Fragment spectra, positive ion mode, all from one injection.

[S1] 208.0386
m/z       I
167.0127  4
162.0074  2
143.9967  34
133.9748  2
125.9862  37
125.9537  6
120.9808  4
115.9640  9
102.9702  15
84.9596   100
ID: Likely calcium adduct ion: CaC7H10N3O2+. Confidence 0.80. Observed at 366 s.

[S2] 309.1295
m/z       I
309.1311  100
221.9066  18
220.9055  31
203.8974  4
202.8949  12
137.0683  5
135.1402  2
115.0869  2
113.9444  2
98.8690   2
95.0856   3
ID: Small ions: 115.0869 C5H11N2O+, 95.0856 C7H11+. Observed at 365 s.

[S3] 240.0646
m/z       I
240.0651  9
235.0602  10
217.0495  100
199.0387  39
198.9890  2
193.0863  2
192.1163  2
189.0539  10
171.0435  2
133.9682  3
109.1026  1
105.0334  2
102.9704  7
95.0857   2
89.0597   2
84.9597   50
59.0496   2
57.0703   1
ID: Likely calcium adduct ion: CaC8H14N3O3+. Confidence 0.84. Observed at 366 s.

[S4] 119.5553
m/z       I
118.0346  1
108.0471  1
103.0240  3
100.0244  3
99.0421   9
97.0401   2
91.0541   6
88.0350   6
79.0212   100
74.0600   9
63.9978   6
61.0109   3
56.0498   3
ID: Unknown. Observed at 372 s.

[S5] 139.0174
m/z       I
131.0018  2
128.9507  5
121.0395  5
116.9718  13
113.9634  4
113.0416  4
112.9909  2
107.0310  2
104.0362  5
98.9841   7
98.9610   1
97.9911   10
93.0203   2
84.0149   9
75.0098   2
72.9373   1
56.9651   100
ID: Likely calcium adduct ion: CaC4H7N2O+. Confidence 0.92. Observed at 372 s.

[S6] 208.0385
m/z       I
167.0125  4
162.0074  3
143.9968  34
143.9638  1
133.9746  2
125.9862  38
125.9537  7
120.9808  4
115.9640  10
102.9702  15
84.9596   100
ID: Likely calcium adduct ion: CaC7H10N3O2+. Confidence 0.80. Observed at 372 s.

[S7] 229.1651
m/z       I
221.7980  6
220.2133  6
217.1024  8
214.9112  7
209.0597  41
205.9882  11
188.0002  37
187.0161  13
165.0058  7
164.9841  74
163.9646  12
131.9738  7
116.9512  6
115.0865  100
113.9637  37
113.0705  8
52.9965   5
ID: Composition C10H21N4O2+; not identified further. Observed at 373 s.

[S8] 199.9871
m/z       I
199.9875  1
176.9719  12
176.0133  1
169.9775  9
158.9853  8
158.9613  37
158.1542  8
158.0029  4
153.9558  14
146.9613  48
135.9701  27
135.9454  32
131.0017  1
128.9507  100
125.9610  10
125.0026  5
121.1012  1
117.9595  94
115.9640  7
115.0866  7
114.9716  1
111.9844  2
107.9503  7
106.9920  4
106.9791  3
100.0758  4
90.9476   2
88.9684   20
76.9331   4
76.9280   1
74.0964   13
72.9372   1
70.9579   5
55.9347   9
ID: Reads as inorganic or metal-containing ion. Confidence 0.80. Observed at 369 s.

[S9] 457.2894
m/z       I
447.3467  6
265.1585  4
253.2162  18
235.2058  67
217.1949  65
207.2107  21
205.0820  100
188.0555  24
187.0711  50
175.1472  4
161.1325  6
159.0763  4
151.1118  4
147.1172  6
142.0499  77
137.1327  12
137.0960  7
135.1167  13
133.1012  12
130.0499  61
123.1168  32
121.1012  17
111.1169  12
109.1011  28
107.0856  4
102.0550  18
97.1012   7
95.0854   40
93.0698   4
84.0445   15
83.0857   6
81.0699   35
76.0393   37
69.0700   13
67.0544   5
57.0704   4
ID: Ion formula probably C23H41N2O7+. Confidence 0.56. Observed at 370 s.
Peak formulas, by exact mass: 253.2162 C16H29O2+; 235.2058 C16H27O+; 217.1949 C16H25+; 207.2107 C15H27+; 205.0820 C7H13N2O5+; 188.0555 C7H10NO5+; 187.0711 C7H11N2O4+; 161.1325 C12H17+; 151.1118 C10H15O+; 147.1172 C11H15+; 142.0499 C6H8NO3+; 137.1327 C10H17+; 137.0960 C9H13O+; 135.1167 C10H15+; 133.1012 C10H13+; 130.0499 C5H8NO3+; 123.1168 C9H15+; 121.1012 C9H13+; 111.1169 C8H15+; 109.1011 C8H13+; 107.0856 C8H11+; 102.0550 C4H8NO2+; 97.1012 C7H13+; 95.0854 C7H11+; 93.0698 C7H9+; 84.0445 C4H6NO+; 83.0857 C6H11+; 81.0699 C6H9+; 76.0393 C2H6NO2+; 69.0700 C5H9+; 67.0544 C5H7+

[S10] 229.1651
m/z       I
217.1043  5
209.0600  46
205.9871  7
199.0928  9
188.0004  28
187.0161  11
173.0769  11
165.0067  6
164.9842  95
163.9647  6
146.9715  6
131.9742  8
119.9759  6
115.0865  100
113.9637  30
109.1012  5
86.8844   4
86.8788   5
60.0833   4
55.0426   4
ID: Composition C10H21N4O2+; not identified further. A better scan would help confirm this. Much of the strong signal is not assigned to this ion. Observed at 366 s.

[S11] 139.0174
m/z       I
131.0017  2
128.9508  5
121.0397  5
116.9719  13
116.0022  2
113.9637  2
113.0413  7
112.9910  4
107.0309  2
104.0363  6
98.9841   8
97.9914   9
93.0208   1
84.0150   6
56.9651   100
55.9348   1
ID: Likely calcium adduct ion: CaC4H7N2O+. Confidence 0.92. Observed at 366 s.

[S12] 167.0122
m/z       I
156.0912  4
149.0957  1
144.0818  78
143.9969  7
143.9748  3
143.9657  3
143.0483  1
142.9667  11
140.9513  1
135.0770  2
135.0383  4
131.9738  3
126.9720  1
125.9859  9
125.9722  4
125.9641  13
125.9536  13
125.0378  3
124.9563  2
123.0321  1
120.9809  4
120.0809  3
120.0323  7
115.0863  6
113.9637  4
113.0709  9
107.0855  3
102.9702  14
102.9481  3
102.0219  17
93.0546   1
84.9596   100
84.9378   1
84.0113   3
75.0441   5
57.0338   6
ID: Likely calcium adduct ion: CaC5H7N2O2+. Confidence 0.60. Observed at 372 s.

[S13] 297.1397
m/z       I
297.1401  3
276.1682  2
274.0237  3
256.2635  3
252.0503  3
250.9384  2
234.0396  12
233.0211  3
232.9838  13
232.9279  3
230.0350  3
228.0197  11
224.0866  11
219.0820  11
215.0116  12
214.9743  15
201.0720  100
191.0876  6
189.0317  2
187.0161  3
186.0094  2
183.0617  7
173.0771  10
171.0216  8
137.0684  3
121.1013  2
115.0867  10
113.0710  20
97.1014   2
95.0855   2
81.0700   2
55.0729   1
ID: Reads as metal adduct ion. Confidence 0.58. Observed at 363 s.

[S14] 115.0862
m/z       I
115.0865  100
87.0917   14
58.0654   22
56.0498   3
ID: Tentatively 1,3-Dimethyl-2-imidazolidinone, CN1CCN(C)C1=O (C5H10N2O, [M+H]+). Confidence 0.68. Observed at 366 s.
Structure candidates for C5H10N2O [M+H]+, most likely first: 1,3-Dimethyl-2-imidazolidinone, CN1CCN(C)C1=O, p=0.68; 1-methylpiperazin-2-one, CN1CCNCC1=O, p=0.07; other, p=0.25
Peak formulas, by exact mass: 115.0865 precursor; 87.0917 C4H11N2+ loss of CO; 58.0654 C3H8N+ loss of C2H3NO; 56.0498 C3H6N+ loss of C2H5NO

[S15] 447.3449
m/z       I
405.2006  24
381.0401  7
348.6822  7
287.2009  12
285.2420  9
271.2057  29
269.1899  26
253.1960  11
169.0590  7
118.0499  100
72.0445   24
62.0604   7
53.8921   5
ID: Ion formula probably C28H47O4+. A better scan would help confirm this. Much of the strong signal is not assigned to this ion. Observed at 371 s.

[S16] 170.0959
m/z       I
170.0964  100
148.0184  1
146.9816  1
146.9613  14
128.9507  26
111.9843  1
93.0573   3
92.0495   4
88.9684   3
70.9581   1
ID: Ion formula probably C12H12N+. Observed at 366 s.

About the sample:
Sample origin: Ceratotherium simum
Instrument: Q Exactive
Extract: 50% methanol
Method: LC-MS/MS, Q Exactive, DDA
Material: feces
Project: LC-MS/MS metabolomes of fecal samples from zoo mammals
Tags: Feces
MassIVE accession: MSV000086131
